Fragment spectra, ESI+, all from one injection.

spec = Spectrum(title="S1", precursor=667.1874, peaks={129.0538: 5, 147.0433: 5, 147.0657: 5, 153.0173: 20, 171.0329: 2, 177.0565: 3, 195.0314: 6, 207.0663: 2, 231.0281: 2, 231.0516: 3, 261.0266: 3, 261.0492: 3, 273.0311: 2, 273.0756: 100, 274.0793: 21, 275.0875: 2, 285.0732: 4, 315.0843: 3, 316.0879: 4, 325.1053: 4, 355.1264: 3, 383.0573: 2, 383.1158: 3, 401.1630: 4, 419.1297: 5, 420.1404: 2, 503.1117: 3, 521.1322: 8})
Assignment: Tentatively 6''-O-Malonylnaringin, CC1OC(OC2C(Oc3cc(O)c4c(c3)OC(c3ccc(O)cc3)CC4=O)OC(COC(=O)CC(=O)O)C(O)C2O)C(O)C(O)C1O or a related isomer (C30H34O17, [M+H]+). Class: Flavonoids. Estimated probability 0.52. Elutes at 3.0 min.
Peak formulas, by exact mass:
m/z 129.0538 C6H9O3+
m/z 147.0433 C9H7O2+
m/z 147.0657 C6H11O4+
m/z 153.0173 C7H5O4+
m/z 273.0756 C15H13O5+
Candidates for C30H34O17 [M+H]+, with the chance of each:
6''-O-Malonylnaringin, CC1OC(OC2C(Oc3cc(O)c4c(c3)OC(c3ccc(O)cc3)CC4=O)OC(COC(=O)CC(=O)O)C(O)C2O)C(O)C(O)C1O (34%)
other (66%)

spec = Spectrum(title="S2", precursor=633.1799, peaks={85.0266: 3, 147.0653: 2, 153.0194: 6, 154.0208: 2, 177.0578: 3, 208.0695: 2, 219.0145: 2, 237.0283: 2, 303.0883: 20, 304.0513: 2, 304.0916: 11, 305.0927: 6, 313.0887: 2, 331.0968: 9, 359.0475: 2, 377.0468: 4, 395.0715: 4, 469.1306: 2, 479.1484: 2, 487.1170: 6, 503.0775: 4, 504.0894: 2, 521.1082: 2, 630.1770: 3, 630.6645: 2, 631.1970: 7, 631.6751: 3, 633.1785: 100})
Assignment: Best ion formula, uncertain: C28H34NaO15+. Elutes at 2.9 min.

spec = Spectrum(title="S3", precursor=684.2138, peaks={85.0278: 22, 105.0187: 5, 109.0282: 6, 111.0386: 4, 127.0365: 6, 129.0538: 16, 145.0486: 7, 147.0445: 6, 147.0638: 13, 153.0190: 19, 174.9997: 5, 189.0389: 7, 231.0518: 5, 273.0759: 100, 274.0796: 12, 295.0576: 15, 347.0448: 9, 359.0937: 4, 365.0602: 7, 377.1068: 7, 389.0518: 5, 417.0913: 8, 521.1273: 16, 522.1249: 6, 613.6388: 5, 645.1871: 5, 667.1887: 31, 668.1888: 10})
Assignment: Tentatively 6''-O-Malonylnaringin, CC1OC(OC2C(Oc3cc(O)c4c(c3)OC(c3ccc(O)cc3)CC4=O)OC(COC(=O)CC(=O)O)C(O)C2O)C(O)C(O)C1O or a related isomer (C30H34O17, [M+NH4]+). Estimated probability 0.58. Elutes at 3.1 min.
Peak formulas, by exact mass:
m/z 85.0278 C4H5O2+
m/z 105.0187 C3H5O4+
m/z 109.0282 C6H5O2+
m/z 129.0538 C6H9O3+
m/z 145.0486 C6H9O4+
m/z 147.0445 C9H7O2+
m/z 147.0638 C6H11O4+
m/z 189.0389 C7H9O6+
m/z 273.0759 C15H13O5+
m/z 347.0448 C9H15O14+
m/z 377.1068 C15H21O11+
m/z 521.1273 C24H25O13+
m/z 522.1249 C23H24NO13+
Candidates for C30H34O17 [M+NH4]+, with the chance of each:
6''-O-Malonylnaringin, CC1OC(OC2C(Oc3cc(O)c4c(c3)OC(c3ccc(O)cc3)CC4=O)OC(COC(=O)CC(=O)O)C(O)C2O)C(O)C(O)C1O (58%)
other (42%)

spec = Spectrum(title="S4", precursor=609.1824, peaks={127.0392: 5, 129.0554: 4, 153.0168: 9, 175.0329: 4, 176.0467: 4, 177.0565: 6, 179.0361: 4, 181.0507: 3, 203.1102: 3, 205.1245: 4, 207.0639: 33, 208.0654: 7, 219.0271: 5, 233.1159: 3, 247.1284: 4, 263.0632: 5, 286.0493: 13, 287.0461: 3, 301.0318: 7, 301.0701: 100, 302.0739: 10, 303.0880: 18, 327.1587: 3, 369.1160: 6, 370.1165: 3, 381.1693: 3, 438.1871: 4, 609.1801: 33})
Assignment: Tentatively Diosmin, COc1ccc(-c2cc(=O)c3c(O)cc(OC4OC(COC5OC(C)C(O)C(O)C5O)C(O)C(O)C4O)cc3o2)cc1O or a related isomer (C28H32O15, [M+H]+). Class: Flavonoids. Estimated probability 0.62. Elutes at 3.0 min.
Peak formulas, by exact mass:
m/z 127.0392 C6H7O3+
m/z 153.0168 C7H5O4+
m/z 207.0639 C11H11O4+
m/z 301.0701 C16H13O6+
m/z 369.1160 C17H21O9+
m/z 609.1801 precursor

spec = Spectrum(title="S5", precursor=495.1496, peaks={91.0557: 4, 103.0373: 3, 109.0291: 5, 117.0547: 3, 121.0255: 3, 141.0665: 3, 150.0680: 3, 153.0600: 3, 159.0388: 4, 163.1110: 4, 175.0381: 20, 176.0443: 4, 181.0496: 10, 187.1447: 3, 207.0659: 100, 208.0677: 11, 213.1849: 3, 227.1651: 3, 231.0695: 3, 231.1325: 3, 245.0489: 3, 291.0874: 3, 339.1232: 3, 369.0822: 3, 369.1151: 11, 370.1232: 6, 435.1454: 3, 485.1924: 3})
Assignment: Best ion formula, uncertain: C23H27O12+. A better scan would help confirm this. Elutes at 2.6 min.

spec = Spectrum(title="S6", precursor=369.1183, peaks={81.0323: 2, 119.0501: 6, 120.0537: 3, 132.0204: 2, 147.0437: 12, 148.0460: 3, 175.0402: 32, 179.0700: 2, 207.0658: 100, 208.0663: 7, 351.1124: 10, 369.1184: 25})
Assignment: The ion is C17H21O9+. A better scan would help confirm this. Elutes at 2.8 min.

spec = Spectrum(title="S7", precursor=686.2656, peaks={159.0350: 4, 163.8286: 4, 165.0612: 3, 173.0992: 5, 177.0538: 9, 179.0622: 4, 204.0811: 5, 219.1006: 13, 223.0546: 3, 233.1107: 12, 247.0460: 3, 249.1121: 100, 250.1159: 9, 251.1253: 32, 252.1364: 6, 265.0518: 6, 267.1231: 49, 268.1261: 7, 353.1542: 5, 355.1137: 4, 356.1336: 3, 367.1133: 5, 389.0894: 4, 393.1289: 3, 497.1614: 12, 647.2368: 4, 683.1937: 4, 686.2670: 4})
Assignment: Ion C31H44NO16+, likely [M+NH4]+ of C31H40O16; structure open. Estimated probability 0.83. Elutes at 2.9 min.
Peak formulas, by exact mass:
m/z 177.0538 C10H9O3+
m/z 204.0811 C15H10N+
m/z 219.1006 C13H15O3+
m/z 249.1121 C14H17O4+
m/z 686.2670 precursor

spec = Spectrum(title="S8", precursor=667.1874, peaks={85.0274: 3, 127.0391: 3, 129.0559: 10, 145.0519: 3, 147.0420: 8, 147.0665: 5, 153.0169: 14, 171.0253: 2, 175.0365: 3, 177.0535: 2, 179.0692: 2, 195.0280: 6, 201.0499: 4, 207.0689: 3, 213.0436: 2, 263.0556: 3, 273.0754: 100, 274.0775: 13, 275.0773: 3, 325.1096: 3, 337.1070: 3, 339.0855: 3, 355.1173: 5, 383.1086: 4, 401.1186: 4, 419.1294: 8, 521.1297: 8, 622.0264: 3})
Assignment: Tentatively 6''-O-Malonylnaringin, CC1OC(OC2C(Oc3cc(O)c4c(c3)OC(c3ccc(O)cc3)CC4=O)OC(COC(=O)CC(=O)O)C(O)C2O)C(O)C(O)C1O or a related isomer (C30H34O17, [M+H]+). Class: Flavonoids. A better scan would help confirm this. Estimated probability 0.67. Elutes at 2.9 min.
Peak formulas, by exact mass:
m/z 153.0169 C7H5O4+
m/z 195.0280 C9H7O5+
m/z 273.0754 C15H13O5+
m/z 355.1173 C20H19O6+
Candidates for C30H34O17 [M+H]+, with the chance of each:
6''-O-Malonylnaringin, CC1OC(OC2C(Oc3cc(O)c4c(c3)OC(c3ccc(O)cc3)CC4=O)OC(COC(=O)CC(=O)O)C(O)C2O)C(O)C(O)C1O (67%)
other (33%)

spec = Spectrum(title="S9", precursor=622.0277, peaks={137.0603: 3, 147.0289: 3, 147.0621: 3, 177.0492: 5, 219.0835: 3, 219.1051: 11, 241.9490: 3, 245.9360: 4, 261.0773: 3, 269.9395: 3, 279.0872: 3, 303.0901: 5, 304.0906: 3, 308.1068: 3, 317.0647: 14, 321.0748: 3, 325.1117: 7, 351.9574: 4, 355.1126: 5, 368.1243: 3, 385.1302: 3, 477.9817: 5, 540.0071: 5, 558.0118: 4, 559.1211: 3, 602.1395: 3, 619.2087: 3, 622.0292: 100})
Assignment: Precursor loses CH2O2 + H2O to 558.0118. Elutes at 2.9 min.

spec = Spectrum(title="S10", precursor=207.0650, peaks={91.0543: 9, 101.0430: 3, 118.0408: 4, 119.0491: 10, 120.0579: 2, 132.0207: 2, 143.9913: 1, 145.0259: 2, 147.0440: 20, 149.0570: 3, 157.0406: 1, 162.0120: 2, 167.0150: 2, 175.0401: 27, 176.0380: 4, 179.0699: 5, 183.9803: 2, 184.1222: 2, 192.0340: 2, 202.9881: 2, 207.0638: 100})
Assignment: The ion is C11H11O4+. A better scan would help confirm this. Estimated probability 0.97. Elutes at 2.8 min.
Peak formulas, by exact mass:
m/z 91.0543 C7H7+
m/z 118.0408 C8H6O+•
m/z 119.0491 C8H7O+ loss of C3H4O3
m/z 147.0440 C9H7O2+ loss of C2H4O2
m/z 179.0699 C10H11O3+ loss of CO
m/z 207.0638 precursor

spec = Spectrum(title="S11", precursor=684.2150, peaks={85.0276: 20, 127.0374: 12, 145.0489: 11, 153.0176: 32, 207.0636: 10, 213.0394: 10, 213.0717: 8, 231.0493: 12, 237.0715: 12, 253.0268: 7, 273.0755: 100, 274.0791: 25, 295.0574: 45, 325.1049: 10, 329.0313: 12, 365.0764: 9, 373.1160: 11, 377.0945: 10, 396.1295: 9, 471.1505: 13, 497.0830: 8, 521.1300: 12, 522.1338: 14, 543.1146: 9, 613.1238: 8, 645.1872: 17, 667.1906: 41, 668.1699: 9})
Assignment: Best ion formula, uncertain: C30H38NO17+. A better scan would help confirm this. Estimated probability 0.86. Elutes at 3.1 min.
Peak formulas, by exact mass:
m/z 85.0276 C4H5O2+
m/z 145.0489 C6H9O4+
m/z 153.0176 C7H5O4+
m/z 213.0394 C9H9O6+
m/z 231.0493 C9H11O7+
m/z 273.0755 C15H13O5+
m/z 373.1160 C19H19NO7+•
m/z 471.1505 C24H25NO9+•
m/z 521.1300 C27H23NO10+•
m/z 522.1338 C24H26O13+•
m/z 645.1872 C27H35NO17+•
Candidates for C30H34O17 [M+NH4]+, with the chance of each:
6''-O-Malonylnaringin, CC1OC(OC2C(Oc3cc(O)c4c(c3)OC(c3ccc(O)cc3)CC4=O)OC(COC(=O)CC(=O)O)C(O)C2O)C(O)C(O)C1O (16%)
COC(=O)CC(=O)OCC1OC(OC2=Cc3c(O)cc(O)cc3OC2c2ccc(O)cc2)C(OC2OCC(O)C(O)C2O)C(O)C1O (5%)
other (79%)

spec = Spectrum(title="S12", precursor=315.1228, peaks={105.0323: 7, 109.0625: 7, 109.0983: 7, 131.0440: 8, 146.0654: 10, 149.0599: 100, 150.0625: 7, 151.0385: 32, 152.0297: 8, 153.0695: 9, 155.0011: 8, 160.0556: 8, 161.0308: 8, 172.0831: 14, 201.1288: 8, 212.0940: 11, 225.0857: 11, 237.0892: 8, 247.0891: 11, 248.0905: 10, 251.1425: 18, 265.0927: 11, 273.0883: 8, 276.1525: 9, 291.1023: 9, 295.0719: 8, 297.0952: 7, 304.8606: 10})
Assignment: Ion C18H19O5+, likely [M+H]+ of C18H18O5; structure open. Estimated probability 0.85. Elutes at 3.1 min.
Peak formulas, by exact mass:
m/z 105.0323 C7H5O+
m/z 149.0599 C9H9O2+
m/z 151.0385 C8H7O3+
m/z 153.0695 C12H9+
Candidates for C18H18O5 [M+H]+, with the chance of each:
Diethylene glycol dibenzoate, O=C(OCCOCCOC(=O)c1ccccc1)c1ccccc1 (22%)
COc1ccc2c(c1)OC1c3cc(OC)c(OC)cc3OCC21 (6%)
other (72%)

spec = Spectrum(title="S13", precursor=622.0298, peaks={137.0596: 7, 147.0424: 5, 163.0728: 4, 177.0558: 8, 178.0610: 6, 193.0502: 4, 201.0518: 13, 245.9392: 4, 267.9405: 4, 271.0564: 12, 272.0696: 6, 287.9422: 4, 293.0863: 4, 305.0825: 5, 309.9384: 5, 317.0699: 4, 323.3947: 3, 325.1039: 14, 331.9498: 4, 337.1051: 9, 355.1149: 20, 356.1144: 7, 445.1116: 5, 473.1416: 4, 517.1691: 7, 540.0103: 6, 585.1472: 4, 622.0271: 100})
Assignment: By mass alone: 137.0596 C8H9O2+. Elutes at 2.8 min.

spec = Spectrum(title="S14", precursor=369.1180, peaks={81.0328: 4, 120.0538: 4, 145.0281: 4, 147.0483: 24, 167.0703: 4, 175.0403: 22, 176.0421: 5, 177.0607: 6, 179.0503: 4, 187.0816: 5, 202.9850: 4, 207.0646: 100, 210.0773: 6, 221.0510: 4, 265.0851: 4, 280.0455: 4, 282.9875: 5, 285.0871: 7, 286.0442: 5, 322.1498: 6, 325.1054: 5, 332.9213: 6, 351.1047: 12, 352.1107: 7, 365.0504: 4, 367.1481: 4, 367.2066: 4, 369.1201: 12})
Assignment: Ion C17H21O9+, likely [M+H]+ of C17H20O9; structure open. Estimated probability 0.84. Elutes at 2.8 min.
Peak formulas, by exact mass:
m/z 81.0328 C5H5O+
m/z 207.0646 C11H11O4+
m/z 369.1201 precursor

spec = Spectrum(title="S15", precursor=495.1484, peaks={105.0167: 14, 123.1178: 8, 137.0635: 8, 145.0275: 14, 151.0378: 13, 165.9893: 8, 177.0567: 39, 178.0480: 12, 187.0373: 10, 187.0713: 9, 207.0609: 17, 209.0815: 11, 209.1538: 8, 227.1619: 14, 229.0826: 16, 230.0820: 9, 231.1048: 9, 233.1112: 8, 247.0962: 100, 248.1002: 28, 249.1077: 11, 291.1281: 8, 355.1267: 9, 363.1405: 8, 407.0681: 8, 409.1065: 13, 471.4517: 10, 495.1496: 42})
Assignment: Best ion formula, uncertain: C21H28NaO12+. A better scan would help confirm this. Elutes at 2.8 min.

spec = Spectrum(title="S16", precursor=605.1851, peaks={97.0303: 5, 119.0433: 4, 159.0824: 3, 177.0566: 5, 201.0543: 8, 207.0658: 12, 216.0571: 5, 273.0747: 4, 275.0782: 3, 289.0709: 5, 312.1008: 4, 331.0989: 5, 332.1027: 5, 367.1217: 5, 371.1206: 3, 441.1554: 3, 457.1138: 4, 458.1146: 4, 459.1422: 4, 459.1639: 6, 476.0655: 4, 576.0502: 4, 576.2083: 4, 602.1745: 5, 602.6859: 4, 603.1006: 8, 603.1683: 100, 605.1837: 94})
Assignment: Best ion formula, uncertain: C27H34NaO14+. A better scan would help confirm this. Elutes at 2.7 min.

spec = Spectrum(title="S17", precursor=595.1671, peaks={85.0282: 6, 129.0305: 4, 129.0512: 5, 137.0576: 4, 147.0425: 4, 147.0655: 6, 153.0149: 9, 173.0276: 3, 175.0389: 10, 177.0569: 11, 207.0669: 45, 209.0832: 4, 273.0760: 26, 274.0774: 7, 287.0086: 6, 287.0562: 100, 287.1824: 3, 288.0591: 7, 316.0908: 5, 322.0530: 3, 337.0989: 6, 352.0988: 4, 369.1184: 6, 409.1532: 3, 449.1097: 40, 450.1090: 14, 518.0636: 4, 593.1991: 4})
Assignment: The ion is C27H31O15+. Elutes at 2.6 min.

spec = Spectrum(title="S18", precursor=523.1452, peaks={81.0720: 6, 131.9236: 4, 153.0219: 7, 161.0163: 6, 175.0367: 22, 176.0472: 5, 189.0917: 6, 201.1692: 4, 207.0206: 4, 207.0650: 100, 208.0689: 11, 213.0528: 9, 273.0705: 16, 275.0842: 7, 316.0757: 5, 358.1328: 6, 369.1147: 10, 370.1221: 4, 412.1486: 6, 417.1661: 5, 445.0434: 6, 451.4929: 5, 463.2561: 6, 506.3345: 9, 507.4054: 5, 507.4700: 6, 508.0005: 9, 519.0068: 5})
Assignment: Ion C24H27O13+, likely [M+H]+ of C24H26O13; structure open. A better scan would help confirm this. Estimated probability 0.84. Elutes at 3.1 min.
Peak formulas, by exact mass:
m/z 207.0650 C11H11O4+

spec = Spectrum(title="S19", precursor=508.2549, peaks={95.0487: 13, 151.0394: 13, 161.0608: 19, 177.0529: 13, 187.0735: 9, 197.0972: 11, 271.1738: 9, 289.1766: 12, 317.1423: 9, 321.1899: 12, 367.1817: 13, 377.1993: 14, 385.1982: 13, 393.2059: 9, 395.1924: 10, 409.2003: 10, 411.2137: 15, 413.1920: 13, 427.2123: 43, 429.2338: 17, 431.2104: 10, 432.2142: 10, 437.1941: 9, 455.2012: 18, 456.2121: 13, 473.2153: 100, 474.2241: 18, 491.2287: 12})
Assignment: Best ion formula, uncertain: C26H38NO9+. Estimated probability 0.59. Elutes at 3.0 min.
Peak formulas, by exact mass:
m/z 95.0487 C6H7O+
m/z 151.0394 C8H7O3+
m/z 321.1899 C15H29O7+
m/z 393.2059 C25H29O4+
m/z 409.2003 C25H29O5+ loss of CH9NO4
m/z 429.2338 C21H35NO8+•
m/z 437.1941 C26H29O6+ loss of H9NO3
m/z 456.2121 C26H32O7+•
m/z 473.2153 C26H33O8+ loss of H2O + NH3
m/z 474.2241 C26H34O8+•

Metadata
Organism: Citrus sinensis
Mass spectrometer: maXis 4G
Preparation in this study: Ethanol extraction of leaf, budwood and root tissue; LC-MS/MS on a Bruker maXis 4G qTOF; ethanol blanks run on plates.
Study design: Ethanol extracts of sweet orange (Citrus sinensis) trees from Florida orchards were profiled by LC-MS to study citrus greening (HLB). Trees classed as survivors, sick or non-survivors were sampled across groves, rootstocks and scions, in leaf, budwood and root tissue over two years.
Sample: strain: Ruby Red scion; material: Budwood; setting: orchard grove; extract: ethanol; disease rating: 1; genotype: rootstock 897 (Cleo x Flying Dragon Trifoliate)
Data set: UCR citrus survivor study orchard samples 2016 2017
